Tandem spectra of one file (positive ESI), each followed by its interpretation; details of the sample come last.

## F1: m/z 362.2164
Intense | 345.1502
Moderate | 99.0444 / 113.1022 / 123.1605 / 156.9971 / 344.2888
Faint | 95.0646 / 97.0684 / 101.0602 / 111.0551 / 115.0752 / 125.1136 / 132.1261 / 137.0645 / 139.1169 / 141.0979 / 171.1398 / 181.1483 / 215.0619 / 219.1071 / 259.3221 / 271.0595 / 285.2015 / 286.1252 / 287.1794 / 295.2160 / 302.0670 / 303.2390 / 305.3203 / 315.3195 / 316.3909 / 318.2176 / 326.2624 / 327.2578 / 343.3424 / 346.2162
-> Ion formula C17H32NO7+; adduct and structure open. This scan alone may not settle the call. RT = 18.4 min

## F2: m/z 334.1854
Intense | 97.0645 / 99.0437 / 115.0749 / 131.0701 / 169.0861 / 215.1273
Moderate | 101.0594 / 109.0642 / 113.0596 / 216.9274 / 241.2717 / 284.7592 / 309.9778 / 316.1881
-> Best ion formula, uncertain: C15H28NO7+. The call may need more than this one scan. Confidence 0.82. RT = 18.5 min.
Peak assignments: m/z 215.1273 C11H19O4+; m/z 169.0861 C9H13O3+; m/z 131.0701 C6H11O3+; m/z 115.0749 C6H11O2+; m/z 113.0596 C6H9O2+; m/z 109.0642 C7H9O+; m/z 101.0594 C5H9O2+; m/z 99.0437 C5H7O2+; m/z 97.0645 C6H9O+

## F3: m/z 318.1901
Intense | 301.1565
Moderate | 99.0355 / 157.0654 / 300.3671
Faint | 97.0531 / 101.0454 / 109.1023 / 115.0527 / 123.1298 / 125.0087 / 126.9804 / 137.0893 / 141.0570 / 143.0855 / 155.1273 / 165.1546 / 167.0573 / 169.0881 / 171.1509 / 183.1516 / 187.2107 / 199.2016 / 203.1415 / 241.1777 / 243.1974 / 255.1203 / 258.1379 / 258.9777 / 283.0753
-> Ion formula C15H28NO6+; adduct and structure open. This scan alone may not settle the call. Some main peaks are unassigned, so the spectrum may be mixed. RT = 18.5 min

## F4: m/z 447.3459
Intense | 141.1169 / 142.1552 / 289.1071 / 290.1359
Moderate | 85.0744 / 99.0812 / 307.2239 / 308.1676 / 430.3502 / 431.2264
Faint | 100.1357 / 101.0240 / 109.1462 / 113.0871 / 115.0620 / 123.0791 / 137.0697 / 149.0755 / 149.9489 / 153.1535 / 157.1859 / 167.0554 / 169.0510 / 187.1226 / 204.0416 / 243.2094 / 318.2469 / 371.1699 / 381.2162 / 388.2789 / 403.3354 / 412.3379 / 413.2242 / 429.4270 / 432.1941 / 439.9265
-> Best ion formula, uncertain: C28H47O4+. This scan alone may not settle the call. Some main peaks are unassigned, so the spectrum may be mixed. RT = 18.6 min

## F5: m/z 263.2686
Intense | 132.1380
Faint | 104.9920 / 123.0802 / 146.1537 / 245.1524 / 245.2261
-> Best ion formula, uncertain: C14H35N2O2+. Confidence 0.74. RT = 18.6 min.
Peak assignments: m/z 132.1380 C7H18NO+

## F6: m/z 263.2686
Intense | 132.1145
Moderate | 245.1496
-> Best ion formula, uncertain: C14H35N2O2+. This scan alone may not settle the call. Confidence 0.73. RT = 18.6 min

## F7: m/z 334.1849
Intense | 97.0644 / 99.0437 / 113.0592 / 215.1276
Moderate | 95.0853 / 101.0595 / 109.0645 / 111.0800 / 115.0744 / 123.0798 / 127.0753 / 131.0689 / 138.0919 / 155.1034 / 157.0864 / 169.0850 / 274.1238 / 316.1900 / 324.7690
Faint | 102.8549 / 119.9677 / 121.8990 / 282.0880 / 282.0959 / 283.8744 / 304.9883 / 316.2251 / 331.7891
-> Best ion formula, uncertain: C15H28NO7+. The call may need more than this one scan. Confidence 0.82. RT = 18.7 min.
Peak assignments: m/z 215.1276 C11H19O4+; m/z 169.0850 C9H13O3+; m/z 157.0864 C8H13O3+; m/z 127.0753 C7H11O2+; m/z 123.0798 C8H11O+; m/z 115.0744 C6H11O2+; m/z 113.0592 C6H9O2+; m/z 111.0800 C7H11O+; m/z 109.0645 C7H9O+; m/z 101.0595 C5H9O2+; m/z 99.0437 C5H7O2+; m/z 97.0644 C6H9O+; m/z 95.0853 C7H11+

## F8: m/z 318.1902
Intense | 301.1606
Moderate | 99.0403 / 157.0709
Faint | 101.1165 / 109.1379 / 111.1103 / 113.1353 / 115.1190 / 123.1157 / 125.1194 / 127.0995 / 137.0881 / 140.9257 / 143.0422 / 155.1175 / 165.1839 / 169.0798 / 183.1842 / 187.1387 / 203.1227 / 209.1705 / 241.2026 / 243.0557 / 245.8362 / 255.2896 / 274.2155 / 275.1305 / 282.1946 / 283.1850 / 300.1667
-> Ion formula C15H28NO6+; adduct and structure open. This scan alone may not settle the call. RT = 18.7 min

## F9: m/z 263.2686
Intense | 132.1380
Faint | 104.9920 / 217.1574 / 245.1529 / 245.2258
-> Best ion formula, uncertain: C14H35N2O2+. Confidence 0.74. RT = 18.8 min.
Peak assignments: m/z 132.1380 C7H18NO+

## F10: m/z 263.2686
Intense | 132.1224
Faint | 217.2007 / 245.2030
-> Best ion formula, uncertain: C14H35N2O2+. This scan alone may not settle the call. Some main peaks are unassigned, so the spectrum may be mixed. RT = 18.8 min

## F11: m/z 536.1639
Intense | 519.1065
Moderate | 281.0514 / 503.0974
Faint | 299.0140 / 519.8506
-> Likely siloxane background ion. This scan alone may not settle the call. Confidence 0.93. RT = 18.8 min

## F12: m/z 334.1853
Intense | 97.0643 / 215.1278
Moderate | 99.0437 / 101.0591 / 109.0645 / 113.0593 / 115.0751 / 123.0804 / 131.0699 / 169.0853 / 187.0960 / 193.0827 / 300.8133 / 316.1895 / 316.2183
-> Best ion formula, uncertain: C15H28NO7+. This scan alone may not settle the call. Confidence 0.71. RT = 18.8 min.
Peak assignments: m/z 215.1278 C11H19O4+; m/z 187.0960 C9H15O4+; m/z 169.0853 C9H13O3+; m/z 131.0699 C6H11O3+; m/z 123.0804 C8H11O+; m/z 115.0751 C6H11O2+; m/z 113.0593 C6H9O2+; m/z 109.0645 C7H9O+; m/z 101.0591 C5H9O2+; m/z 99.0437 C5H7O2+; m/z 97.0643 C6H9O+

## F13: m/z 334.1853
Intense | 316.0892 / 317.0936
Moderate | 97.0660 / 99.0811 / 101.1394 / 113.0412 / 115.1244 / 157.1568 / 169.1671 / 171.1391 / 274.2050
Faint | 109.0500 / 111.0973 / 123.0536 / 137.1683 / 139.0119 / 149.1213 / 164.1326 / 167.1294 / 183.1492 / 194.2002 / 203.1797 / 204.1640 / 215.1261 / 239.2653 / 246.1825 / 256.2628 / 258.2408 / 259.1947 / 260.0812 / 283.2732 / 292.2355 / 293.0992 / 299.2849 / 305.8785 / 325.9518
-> Best ion formula, uncertain: C15H28NO7+. This scan alone may not settle the call. RT = 18.9 min

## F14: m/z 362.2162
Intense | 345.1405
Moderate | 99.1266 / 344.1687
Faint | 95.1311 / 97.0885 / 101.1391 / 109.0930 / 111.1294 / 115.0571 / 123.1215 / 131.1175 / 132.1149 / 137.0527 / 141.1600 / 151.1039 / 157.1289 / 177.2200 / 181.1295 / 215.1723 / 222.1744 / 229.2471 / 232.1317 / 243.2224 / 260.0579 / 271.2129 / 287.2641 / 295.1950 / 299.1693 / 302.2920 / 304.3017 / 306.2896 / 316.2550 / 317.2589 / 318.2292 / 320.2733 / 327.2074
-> Ion formula C17H32NO7+; adduct and structure open. This scan alone may not settle the call. RT = 18.9 min

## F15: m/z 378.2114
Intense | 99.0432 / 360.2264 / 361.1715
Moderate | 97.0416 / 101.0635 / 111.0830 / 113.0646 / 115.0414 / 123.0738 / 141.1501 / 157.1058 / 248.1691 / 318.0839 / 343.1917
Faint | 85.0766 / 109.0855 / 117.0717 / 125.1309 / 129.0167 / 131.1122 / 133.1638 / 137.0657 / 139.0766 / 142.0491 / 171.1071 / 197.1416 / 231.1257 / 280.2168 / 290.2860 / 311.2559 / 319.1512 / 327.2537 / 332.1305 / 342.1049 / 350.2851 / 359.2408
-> Best ion formula, uncertain: C17H32NO8+. RT = 18.9 min

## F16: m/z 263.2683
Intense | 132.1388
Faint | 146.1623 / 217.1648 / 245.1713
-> Best ion formula, uncertain: C14H35N2O2+. This scan alone may not settle the call. Confidence 0.73. RT = 18.9 min.
Peak assignments: m/z 132.1388 C7H18NO+

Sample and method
Acquired on: LTQ Velos ETD
Run type: blank
Method: LC-MS/MS lipidomics positive mode
Project: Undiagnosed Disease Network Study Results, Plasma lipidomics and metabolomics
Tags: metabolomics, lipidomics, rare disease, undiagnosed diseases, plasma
